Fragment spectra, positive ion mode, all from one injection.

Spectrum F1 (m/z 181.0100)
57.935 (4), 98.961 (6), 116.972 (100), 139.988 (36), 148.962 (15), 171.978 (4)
Reads as inorganic or metal-containing ion. tR 11.1 min.

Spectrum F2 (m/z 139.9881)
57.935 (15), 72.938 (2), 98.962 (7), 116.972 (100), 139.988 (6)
Reads as inorganic or metal-containing ion. tR 11.3 min.

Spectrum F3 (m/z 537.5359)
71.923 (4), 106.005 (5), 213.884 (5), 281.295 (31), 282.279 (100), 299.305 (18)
[M+H]+ of C34H68N2O2; probably N-[2-(hexadecanoylamino)ethyl]hexadecanamide, CCCCCCCCCCCCCCCC(=O)NCCNC(=O)CCCCCCCCCCCCCCC or a near isomer. tR 11.5 min.
Chance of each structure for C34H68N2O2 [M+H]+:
N-[2-(hexadecanoylamino)ethyl]hexadecanamide, CCCCCCCCCCCCCCCC(=O)NCCNC(=O)CCCCCCCCCCCCCCC, p=72%
2-hexyl-N-[2-(2-hexyldecanoylamino)ethyl]decanamide, CCCCCCCCC(CCCCCC)C(=O)NCCNC(=O)C(CCCCCC)CCCCCCCC, p=4%
something else, p=24%
Peak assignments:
299.305: C18H39N2O+
282.279: C18H36NO+
281.295: C18H37N2+

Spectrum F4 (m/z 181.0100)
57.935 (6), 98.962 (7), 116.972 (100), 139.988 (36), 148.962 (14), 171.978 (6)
Reads as inorganic or metal-containing ion. tR 11.6 min.

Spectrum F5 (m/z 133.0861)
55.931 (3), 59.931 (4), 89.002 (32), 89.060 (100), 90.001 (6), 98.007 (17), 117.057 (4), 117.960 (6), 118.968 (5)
[M+H]+ of C6H12O3, probably Paraldehyde, CC1OC(C)OC(C)O1. tR 11.7 min.
Chance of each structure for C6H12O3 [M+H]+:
Paraldehyde, CC1OC(C)OC(C)O1, p=71%
9-Crown-3, C1COCCOCCO1, p=8%
something else, p=21%
Peak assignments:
89.060: C4H9O2+

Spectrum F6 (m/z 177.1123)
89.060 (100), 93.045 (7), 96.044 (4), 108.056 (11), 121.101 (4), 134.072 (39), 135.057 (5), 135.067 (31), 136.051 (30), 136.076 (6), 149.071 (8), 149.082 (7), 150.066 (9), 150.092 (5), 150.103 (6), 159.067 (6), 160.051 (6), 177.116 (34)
Composition C8H17O4+; not identified further. tR 11.7 min.

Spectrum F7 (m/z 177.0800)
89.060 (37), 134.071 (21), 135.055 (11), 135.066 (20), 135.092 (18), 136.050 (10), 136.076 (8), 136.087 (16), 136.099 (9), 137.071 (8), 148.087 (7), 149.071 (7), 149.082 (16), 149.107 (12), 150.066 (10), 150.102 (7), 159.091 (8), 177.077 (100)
Ion C8H9N4O+, likely [M+H]+ of C8H8N4O; structure open. tR 11.7 min.

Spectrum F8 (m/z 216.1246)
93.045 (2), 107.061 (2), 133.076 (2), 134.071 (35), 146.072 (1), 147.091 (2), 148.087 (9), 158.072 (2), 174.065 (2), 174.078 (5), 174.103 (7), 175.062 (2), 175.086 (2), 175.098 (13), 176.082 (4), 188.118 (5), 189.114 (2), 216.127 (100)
Precursor loses C3H6 to 174.078. Ranked ion formulas (unconfirmed): C11H14N5+ (score 0.73, explains 82%). Assuming C11H14N5+: fragment formulas: 189.114 C10H13N4+, 175.098 C9H11N4+, 174.103 C10H12N3+, 174.078 C8H8N5+, 158.072 C9H8N3+, 148.087 C8H10N3+, 147.091 C9H11N2+, 146.072 C8H8N3+, 134.071 C7H8N3+, 133.076 C8H9N2+, 107.061 C6H7N2+, 93.045 C5H5N2+. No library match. tR 11.7 min.

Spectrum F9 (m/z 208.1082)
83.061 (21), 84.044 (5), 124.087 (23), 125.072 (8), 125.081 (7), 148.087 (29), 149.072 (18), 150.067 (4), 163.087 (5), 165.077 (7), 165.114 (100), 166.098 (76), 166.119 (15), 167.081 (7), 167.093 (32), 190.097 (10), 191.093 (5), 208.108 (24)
Ion C10H14N3O2+, likely [M+H]+ of C10H13N3O2; structure open. tR 11.7 min.
Peak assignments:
208.108: precursor
190.097: C10H12N3O+
167.081: C8H11N2O2+
166.098: C8H12N3O+
163.087: C9H11N2O+
149.072: C8H9N2O+
148.087: C8H10N3+
125.072: C6H9N2O+
124.087: C6H10N3+
84.044: C4H6NO+
83.061: C4H7N2+

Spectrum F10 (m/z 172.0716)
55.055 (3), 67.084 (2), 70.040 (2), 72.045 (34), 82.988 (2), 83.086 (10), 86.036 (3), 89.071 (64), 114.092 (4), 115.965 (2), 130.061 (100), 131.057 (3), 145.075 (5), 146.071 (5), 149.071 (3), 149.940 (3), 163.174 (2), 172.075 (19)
Ion C6H10N3O3+, likely [M+H]+ of C6H9N3O3; structure open. tR 11.7 min.
Peak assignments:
130.061: C4H8N3O2+
89.071: C3H9N2O+
72.045: C3H6NO+

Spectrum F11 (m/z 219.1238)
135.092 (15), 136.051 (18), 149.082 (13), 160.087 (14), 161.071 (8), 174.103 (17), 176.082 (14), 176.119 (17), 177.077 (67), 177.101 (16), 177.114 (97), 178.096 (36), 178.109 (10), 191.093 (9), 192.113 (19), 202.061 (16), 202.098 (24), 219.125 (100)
Best ion formula, uncertain: C11H15N4O+. tR 11.7 min.
Peak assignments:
219.125: precursor
202.098: C11H12N3O+
192.113: C10H14N3O+
191.093: C9H11N4O+
177.077: C8H9N4O+
176.119: C10H14N3+
176.082: C9H10N3O+
174.103: C10H12N3+
161.071: C9H9N2O+
160.087: C9H10N3+
149.082: C7H9N4+
136.051: C6H6N3O+
135.092: C8H11N2+

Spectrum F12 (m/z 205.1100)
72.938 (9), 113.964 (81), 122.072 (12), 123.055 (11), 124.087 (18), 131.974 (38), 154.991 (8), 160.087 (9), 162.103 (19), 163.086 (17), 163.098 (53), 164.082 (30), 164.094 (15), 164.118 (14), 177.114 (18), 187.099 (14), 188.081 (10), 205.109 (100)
Precursor loses H2O to 187.099, CO to 177.114, CH3NO to 160.087. Small ions: 163.098 C8H11N4+, 162.103 C9H12N3+, 160.087 C9H10N3+, 124.087 C6H10N3+, 123.055 C6H7N2O+, 122.072 C6H8N3+. No formula scored well. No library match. tR 11.8 min.

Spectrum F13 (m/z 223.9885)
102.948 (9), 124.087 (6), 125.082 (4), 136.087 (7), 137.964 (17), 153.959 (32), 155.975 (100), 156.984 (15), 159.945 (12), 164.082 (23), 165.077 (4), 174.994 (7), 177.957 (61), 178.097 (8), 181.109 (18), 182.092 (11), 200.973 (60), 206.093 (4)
Reads as inorganic or metal-containing ion. tR 11.8 min.

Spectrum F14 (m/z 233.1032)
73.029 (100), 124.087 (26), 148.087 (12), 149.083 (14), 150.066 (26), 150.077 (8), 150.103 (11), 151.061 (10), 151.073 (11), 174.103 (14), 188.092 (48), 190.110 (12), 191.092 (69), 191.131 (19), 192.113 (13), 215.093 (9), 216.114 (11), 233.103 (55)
Best ion formula, uncertain: C11H13N4O2+. tR 11.8 min.
Peak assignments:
233.103: precursor
215.093: C11H11N4O+
191.092: C9H11N4O+
174.103: C10H12N3+
151.061: C6H7N4O+
150.103: C8H12N3+
150.066: C7H8N3O+
149.083: C7H9N4+
148.087: C8H10N3+
124.087: C6H10N3+
73.029: C3H5O2+

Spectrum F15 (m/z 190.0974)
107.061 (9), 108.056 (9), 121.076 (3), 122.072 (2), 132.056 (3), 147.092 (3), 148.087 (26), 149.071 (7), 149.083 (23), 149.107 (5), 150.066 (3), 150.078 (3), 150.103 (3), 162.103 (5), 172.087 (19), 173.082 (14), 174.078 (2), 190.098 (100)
Ion C10H12N3O+, likely [M+H]+ of C10H11N3O; structure open. tR 11.8 min.
Chance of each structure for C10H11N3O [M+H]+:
Cc1cc(C)n2c(=O)cc(C)nc2n1 (in silico), p=10%
something else, p=90%
Peak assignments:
190.098: precursor
172.087: C10H10N3+
162.103: C9H12N3+
150.078: C8H10N2O+•
150.066: C7H8N3O+
149.083: C9H11NO+•
149.071: C8H9N2O+
148.087: C8H10N3+
147.092: C9H11N2+
132.056: C7H6N3+
122.072: C6H8N3+
121.076: C7H9N2+
108.056: C5H6N3+
107.061: C6H7N2+

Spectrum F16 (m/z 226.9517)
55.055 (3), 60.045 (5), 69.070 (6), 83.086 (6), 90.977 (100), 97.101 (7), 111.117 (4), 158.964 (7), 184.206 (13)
Likely salt cluster ion: C3HO4F3Na3+. tR 11.8 min.

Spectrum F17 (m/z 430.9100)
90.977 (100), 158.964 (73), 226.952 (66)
Reads as inorganic or metal-containing ion. tR 11.8 min.

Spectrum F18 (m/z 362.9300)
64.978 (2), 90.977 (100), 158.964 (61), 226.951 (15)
Likely salt cluster ion: C2H9O10SNa6+. tR 11.8 min.

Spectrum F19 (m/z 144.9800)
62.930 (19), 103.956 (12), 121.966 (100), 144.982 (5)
Reads as inorganic or metal-containing ion. This scan alone may not settle the call. tR 11.8 min.

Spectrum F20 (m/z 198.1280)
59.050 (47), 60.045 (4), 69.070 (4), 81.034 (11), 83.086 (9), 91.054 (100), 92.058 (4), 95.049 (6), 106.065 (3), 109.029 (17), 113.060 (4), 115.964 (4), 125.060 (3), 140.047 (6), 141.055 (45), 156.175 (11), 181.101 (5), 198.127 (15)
Composition C14H16N+; not identified further. tR 11.8 min.

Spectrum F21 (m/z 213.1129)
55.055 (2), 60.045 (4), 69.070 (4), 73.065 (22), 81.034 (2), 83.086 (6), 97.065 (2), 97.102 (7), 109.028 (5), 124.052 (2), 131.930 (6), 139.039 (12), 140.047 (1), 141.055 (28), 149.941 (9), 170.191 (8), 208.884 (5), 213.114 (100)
Ion C11H17O4+, likely [M+H]+ of C11H16O4; structure open. tR 11.8 min.
Peak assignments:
213.114: precursor
141.055: C7H9O3+
139.039: C7H7O3+
109.028: C6H5O2+
97.102: C7H13+
97.065: C6H9O+
83.086: C6H11+
81.034: C5H5O+
73.065: C4H9O+
69.070: C5H9+
55.055: C4H7+

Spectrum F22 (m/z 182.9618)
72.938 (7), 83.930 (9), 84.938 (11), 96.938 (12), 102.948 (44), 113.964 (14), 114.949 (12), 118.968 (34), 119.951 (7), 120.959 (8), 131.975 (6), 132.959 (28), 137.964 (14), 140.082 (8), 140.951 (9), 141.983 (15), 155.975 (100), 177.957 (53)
Reads as inorganic or metal-containing ion. tR 11.8 min.

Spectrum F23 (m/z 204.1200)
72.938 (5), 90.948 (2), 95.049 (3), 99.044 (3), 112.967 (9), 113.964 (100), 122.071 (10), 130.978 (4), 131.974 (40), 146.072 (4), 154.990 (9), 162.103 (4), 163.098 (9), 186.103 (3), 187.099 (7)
No formula scored well. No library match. tR 11.8 min.

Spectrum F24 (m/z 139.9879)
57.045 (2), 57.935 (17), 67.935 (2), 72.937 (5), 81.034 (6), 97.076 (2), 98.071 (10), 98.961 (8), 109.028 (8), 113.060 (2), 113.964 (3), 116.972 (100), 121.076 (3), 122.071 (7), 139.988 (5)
Likely nickel adduct ion: NiC4H6N2+. tR 11.8 min.

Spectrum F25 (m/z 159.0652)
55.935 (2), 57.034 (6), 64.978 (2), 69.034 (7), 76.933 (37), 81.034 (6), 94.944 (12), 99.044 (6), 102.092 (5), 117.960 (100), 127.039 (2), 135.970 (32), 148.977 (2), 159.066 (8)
Reads as inorganic or metal-containing ion. tR 11.9 min.

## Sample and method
Species: Homo sapiens
Instrument: Q Exactive
Sample metadata: time: waking; material: saliva; extract: 80% methanol
Dataset: SEED - Saliva Dataset
